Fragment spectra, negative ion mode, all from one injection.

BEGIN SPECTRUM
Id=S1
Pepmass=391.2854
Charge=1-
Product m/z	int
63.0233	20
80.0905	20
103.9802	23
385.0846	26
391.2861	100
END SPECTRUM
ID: Ion formula probably C24H39O4-. Observed at 5.2 min. Energy setting: 60.

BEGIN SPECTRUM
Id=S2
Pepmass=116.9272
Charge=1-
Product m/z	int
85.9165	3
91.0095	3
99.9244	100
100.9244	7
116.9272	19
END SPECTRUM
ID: Likely inorganic or metal-containing ion. Observed at 5.1 min. Energy setting: 60.

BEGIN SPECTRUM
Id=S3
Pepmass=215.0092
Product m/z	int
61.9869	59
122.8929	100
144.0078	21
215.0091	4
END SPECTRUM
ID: Likely inorganic or metal-containing ion. The spectrum may be mixed. Observed at 5.2 min. Energy setting: 60.

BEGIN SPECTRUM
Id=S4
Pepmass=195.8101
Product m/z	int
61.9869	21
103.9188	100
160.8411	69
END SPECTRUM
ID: Likely inorganic or metal-containing ion. This scan alone may not settle the call. Observed at 5.6 min. Energy setting: 60.

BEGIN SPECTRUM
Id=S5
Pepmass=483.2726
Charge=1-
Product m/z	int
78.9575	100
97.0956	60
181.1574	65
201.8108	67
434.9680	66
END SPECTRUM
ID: Ion formula probably C22H44O9P-. This scan alone may not settle the call. Some main peaks are unassigned, so the spectrum may be mixed. Observed at 5.3 min. Energy setting: 60.

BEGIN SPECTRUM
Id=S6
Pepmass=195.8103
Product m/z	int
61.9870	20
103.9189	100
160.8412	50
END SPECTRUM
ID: Likely inorganic or metal-containing ion. This scan alone may not settle the call. Observed at 5.1 min. Energy setting: 60.

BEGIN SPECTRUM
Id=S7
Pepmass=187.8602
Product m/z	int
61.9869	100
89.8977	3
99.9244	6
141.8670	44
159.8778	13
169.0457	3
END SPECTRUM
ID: Likely inorganic or metal-containing ion. Observed at 5.2 min. Energy setting: 60.

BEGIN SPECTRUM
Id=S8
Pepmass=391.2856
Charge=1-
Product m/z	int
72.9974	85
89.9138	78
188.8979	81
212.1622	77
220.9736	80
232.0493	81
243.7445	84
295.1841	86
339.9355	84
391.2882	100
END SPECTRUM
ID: Ion formula probably C24H39O4-. Some main peaks are unassigned, so the spectrum may be mixed. Observed at 5.4 min. Energy setting: 60.

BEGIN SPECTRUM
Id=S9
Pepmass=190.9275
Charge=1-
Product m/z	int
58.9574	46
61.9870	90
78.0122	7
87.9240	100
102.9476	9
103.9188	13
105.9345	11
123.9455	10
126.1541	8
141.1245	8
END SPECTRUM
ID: Likely inorganic or metal-containing ion. Observed at 5.6 min. Energy setting: 60.

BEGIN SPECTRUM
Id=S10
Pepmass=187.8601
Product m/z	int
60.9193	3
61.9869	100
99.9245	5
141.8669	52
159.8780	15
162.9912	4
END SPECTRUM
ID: Likely inorganic or metal-containing ion. Observed at 5.5 min. Energy setting: 60.

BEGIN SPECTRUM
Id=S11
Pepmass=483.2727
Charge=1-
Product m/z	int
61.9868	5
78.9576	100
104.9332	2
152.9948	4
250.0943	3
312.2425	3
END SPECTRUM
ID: Ion formula probably C22H44O9P-. Some main peaks are unassigned, so the spectrum may be mixed. Observed at 5.7 min. Energy setting: 60.

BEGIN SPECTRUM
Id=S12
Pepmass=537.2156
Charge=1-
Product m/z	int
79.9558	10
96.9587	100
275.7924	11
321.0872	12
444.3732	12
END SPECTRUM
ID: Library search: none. Tentative formulas, best first: C29H34FN4OS2- (score 0.23, explains 57%). Observed at 5.1 min. Energy setting: 60.

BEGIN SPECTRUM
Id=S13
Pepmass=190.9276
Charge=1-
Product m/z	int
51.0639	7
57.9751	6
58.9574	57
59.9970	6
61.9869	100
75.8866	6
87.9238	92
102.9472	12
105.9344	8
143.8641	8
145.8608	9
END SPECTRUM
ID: Likely inorganic or metal-containing ion. Observed at 5.4 min. Energy setting: 60.

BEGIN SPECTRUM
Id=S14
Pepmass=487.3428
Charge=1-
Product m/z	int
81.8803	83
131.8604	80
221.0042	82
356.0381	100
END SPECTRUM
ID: Ion formula probably C30H47O5-. Some main peaks are unassigned, so the spectrum may be mixed. Observed at 5.0 min. Energy setting: 60.

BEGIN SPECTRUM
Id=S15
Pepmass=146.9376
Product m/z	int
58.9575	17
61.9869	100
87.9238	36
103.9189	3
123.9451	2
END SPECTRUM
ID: Likely inorganic or metal-containing ion. Observed at 4.9 min. Energy setting: 60.

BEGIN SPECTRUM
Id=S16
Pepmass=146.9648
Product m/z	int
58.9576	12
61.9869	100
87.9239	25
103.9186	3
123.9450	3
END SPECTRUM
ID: Likely inorganic or metal-containing ion. The spectrum may be mixed. Observed at 5.1 min. Energy setting: 60.

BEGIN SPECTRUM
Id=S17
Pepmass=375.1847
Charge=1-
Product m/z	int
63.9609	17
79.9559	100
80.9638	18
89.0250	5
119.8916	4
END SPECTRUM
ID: Ion formula probably C18H31O6S-. This scan alone may not settle the call. Observed at 4.8 min. Energy setting: 60.

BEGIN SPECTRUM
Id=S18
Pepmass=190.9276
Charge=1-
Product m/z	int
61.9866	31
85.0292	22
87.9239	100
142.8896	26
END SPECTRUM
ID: Likely inorganic or metal-containing ion. Observed at 4.9 min. Energy setting: 60.

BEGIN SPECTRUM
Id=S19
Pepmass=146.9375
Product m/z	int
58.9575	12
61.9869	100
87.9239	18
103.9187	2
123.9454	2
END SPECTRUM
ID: Likely inorganic or metal-containing ion. Observed at 5.4 min. Energy setting: 60.

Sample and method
Mass spectrometer: Thermo Q Exactive Orbitrap
Preparation in this study: Feces (100 mg) extracted with 75% methanol, sonicated, centrifuged and filtered; reversed-phase UPLC HSS T3 column, Thermo Q Exactive Orbitrap.
Run type: pooled QC
This injection: material: Feces; chromatography: Reversed phase; ACQUITY UPLC HSS T3 (100 x 2.1mm, 1.8um); duration: 2 weeks
Dataset: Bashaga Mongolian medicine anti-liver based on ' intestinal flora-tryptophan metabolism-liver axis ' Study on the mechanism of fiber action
